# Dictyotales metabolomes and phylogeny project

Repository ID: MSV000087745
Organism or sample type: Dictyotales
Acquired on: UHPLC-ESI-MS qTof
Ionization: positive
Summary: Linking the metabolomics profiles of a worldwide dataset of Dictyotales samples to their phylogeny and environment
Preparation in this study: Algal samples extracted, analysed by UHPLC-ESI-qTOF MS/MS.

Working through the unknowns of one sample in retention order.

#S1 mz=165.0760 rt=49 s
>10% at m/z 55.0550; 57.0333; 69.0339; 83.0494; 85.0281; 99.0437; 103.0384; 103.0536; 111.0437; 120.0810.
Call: Neutral losses: 3 H2O to 111.0437. Small ions: 103.0536 C8H7+, 103.0384 C4H7O3+, 57.0333 C3H5O+, 55.0550 C4H7+.

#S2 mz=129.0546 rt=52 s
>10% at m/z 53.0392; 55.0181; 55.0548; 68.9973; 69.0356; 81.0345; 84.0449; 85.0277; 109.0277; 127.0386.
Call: Likely formula C6H8O3 ([M+H]+, ion C6H9O3+).

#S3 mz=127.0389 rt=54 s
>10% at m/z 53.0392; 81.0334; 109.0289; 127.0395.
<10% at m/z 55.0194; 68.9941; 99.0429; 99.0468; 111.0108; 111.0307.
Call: The ion is C6H7O3+. A better scan would help confirm this. (p = 0.98).
Fragment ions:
m/z 127.0395 precursor
m/z 109.0289 C6H5O2+ (loss of H2O)
m/z 81.0334 C5H5O+ (loss of CH2O2)
m/z 53.0392 C4H5+ (loss of C2H2O3)
